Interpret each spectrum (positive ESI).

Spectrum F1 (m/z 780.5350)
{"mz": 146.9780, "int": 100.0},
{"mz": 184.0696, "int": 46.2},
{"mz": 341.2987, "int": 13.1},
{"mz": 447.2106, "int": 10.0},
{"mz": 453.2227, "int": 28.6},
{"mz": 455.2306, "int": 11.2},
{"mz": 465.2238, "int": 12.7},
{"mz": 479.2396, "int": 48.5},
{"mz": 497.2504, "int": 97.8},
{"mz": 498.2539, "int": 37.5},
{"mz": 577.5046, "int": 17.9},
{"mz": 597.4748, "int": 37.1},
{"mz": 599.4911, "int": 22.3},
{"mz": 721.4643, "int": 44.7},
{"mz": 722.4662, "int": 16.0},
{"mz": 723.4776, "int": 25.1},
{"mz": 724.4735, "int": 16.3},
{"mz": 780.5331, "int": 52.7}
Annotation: Mass differences fit C4H8 to 724.4735, C3H9N to 721.4643. RT 660 s.

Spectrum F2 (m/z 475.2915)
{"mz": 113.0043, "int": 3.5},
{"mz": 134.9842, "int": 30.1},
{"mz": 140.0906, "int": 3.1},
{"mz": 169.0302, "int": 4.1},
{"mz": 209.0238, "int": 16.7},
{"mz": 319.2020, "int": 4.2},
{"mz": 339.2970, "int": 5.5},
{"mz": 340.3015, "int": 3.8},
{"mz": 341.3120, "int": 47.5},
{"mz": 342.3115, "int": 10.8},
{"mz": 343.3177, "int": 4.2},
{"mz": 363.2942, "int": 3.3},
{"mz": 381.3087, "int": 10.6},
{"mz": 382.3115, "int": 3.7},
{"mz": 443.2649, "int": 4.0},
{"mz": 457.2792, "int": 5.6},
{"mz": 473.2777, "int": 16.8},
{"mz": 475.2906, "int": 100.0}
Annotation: Tentative composition C28H44O4P+. This scan alone may not settle the call. RT 667 s.

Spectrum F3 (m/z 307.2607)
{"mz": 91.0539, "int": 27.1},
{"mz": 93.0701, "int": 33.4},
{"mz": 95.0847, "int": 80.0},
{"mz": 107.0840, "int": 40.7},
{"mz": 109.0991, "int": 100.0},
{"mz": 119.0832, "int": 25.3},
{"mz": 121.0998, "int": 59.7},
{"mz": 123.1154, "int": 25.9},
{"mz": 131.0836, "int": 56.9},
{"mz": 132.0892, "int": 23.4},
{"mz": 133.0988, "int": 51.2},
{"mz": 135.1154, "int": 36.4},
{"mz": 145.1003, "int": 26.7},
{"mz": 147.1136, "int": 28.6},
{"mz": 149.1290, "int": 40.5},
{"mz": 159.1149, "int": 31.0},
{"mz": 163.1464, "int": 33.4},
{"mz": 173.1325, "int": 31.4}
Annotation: Tentatively the lipid FA 20:3 (C20H34O2, [M+H]+). RT 674 s.
Assigned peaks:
163.1464 C12H19+ loss of C8H16O2
159.1149 C12H15+ loss of C8H20O2
145.1003 C11H13+ loss of C9H22O2
135.1154 C10H15+ loss of C10H20O2
133.0988 C10H13+ loss of C10H22O2
131.0836 C10H11+ loss of C10H24O2
123.1154 C9H15+ loss of C11H20O2
121.0998 C9H13+ loss of C11H22O2
119.0832 C9H11+ loss of C11H24O2
109.0991 C8H13+ loss of C12H22O2
107.0840 C8H11+
95.0847 C7H11+
93.0701 C7H9+
91.0539 C7H7+

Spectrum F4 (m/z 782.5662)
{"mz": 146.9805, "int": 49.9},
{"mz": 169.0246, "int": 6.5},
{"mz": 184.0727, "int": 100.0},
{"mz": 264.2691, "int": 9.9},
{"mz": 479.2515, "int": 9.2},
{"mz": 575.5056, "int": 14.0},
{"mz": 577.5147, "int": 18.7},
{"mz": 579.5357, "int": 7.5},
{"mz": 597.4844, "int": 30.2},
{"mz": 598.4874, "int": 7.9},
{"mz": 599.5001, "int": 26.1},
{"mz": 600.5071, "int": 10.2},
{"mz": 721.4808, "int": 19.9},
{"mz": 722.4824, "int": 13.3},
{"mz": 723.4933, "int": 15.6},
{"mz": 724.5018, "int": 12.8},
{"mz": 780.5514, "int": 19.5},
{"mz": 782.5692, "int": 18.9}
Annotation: Tentative composition C42H82NNaO8P+. RT 679 s.
Assigned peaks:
782.5692 precursor
723.4933 C39H73NaO8P+ loss of C3H9N
575.5056 C37H67O4+
264.2691 C18H34N+
146.9805 C2H5NaO4P+

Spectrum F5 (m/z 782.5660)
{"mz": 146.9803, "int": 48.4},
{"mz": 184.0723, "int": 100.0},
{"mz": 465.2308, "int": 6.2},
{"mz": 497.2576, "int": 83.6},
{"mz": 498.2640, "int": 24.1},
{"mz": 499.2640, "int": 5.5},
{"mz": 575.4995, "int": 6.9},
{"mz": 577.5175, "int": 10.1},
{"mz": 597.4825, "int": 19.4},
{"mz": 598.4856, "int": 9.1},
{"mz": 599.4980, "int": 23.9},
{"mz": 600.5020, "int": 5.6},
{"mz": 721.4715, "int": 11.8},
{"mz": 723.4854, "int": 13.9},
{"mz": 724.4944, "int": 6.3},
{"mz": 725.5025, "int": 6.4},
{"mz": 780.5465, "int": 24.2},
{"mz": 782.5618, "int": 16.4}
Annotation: Tentative composition C42H82NNaO8P+. RT 690 s.
Assigned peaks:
782.5618 precursor
725.5025 C39H75NaO8P+ loss of C3H7N
723.4854 C39H73NaO8P+ loss of C3H9N
497.2576 C24H43NaO7P+
146.9803 C2H5NaO4P+

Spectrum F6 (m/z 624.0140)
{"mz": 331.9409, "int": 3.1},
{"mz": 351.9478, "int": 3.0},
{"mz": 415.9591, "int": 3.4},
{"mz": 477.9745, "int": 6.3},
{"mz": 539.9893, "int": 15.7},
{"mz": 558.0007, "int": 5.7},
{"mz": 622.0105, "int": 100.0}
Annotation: Reads as inorganic or metal-containing ion. RT 719 s.

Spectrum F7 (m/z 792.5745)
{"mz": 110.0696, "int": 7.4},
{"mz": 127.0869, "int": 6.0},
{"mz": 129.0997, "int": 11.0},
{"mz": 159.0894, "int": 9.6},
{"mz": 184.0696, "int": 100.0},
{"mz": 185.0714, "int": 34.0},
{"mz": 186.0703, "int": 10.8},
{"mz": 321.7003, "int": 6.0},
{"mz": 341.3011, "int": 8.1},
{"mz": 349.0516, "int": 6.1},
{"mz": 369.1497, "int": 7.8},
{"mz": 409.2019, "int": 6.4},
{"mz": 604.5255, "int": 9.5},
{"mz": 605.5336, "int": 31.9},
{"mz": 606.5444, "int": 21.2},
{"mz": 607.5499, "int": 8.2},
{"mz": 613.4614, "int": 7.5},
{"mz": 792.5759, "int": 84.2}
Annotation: Tentative composition C42H83NO10P+. RT 724 s.

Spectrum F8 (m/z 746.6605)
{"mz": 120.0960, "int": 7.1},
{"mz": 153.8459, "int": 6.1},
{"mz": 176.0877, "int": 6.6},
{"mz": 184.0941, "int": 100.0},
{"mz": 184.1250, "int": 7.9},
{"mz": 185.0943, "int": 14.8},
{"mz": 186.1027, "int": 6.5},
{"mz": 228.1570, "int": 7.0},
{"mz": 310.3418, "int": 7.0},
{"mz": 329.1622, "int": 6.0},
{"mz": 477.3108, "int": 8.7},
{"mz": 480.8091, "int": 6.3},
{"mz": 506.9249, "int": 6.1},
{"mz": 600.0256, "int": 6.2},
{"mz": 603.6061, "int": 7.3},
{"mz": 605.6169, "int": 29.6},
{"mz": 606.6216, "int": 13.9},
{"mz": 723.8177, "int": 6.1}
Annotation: Tentative formulas, best first: C47H88NO5+ 0.13. RT 748 s.

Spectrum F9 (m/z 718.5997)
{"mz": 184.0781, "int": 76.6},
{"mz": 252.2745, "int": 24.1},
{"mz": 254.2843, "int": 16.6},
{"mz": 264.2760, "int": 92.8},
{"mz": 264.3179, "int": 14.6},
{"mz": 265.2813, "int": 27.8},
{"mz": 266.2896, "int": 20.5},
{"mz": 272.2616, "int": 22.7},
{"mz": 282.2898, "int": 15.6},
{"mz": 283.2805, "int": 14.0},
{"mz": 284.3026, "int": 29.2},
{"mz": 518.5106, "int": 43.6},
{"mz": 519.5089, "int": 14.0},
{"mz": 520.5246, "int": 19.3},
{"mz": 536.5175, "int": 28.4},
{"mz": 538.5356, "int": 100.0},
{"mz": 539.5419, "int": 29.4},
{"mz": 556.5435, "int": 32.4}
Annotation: Mass differences fit C6H10O5 to 556.5435, C6H12O6 to 538.5356. RT 770 s.

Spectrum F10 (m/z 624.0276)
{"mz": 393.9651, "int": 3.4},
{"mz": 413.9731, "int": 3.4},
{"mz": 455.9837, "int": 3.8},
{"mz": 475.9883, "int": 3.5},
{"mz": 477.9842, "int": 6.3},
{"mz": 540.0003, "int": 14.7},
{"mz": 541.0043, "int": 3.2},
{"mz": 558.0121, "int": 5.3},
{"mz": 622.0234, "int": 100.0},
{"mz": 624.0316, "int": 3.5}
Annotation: Reads as inorganic or metal-containing ion. This scan alone may not settle the call. RT 780 s.

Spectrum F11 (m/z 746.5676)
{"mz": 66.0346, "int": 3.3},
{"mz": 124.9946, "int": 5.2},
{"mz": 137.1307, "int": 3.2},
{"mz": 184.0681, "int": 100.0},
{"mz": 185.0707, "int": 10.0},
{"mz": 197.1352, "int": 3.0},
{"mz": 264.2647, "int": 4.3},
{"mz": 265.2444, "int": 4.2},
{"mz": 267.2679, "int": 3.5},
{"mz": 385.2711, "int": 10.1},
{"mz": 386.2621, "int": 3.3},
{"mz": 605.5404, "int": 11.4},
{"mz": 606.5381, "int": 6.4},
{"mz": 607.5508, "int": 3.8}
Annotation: Ion formula C41H81NO8P+; adduct and structure open. Some main peaks are unassigned, so the spectrum may be mixed. RT 783 s.

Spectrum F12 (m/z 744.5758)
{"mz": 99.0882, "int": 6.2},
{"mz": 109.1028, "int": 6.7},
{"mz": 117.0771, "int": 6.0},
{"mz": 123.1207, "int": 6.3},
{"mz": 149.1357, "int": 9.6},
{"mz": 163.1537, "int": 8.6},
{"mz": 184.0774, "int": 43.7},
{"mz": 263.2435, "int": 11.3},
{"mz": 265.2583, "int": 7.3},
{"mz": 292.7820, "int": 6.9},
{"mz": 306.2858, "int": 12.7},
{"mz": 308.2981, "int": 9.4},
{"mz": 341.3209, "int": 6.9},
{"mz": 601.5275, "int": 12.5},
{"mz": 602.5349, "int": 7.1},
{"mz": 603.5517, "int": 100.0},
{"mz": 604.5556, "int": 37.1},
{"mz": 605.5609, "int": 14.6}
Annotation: Mass differences fit C2H8NO4P to 603.5517. Fragments with one fitting formula: 163.1537 C6H19N4O+. RT 812 s.

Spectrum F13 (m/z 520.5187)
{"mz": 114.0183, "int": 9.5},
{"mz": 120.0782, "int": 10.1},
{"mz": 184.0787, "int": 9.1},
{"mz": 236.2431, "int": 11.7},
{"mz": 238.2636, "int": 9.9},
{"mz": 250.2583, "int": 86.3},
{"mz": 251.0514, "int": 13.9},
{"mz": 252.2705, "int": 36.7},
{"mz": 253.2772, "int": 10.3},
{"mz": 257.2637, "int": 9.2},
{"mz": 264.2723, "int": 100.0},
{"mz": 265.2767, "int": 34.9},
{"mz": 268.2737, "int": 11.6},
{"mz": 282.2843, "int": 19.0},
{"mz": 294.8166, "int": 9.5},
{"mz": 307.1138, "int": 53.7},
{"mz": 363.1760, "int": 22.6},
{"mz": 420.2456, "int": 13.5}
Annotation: Fragments with one fitting formula: 114.0183 C4H4NO3+. RT 815 s.

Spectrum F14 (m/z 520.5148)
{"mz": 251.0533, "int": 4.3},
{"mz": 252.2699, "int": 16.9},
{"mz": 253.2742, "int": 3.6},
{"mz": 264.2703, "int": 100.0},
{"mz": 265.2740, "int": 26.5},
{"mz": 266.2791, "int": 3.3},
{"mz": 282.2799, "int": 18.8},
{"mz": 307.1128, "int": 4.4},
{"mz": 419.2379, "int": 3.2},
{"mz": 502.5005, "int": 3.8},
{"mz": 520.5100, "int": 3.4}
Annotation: Ion formula C34H66NO2+; adduct and structure open. This scan alone may not settle the call. RT 824 s.
Assigned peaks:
520.5100 precursor
282.2799 C18H36NO+
264.2703 C18H34N+
252.2699 C17H34N+

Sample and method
Organism: Homo sapiens
Acquired on: maXis
Study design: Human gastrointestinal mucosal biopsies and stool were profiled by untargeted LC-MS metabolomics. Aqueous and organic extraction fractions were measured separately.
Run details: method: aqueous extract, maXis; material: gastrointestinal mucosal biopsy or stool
Study: Human dataset
Keywords: Human, Gastrointestinal tract
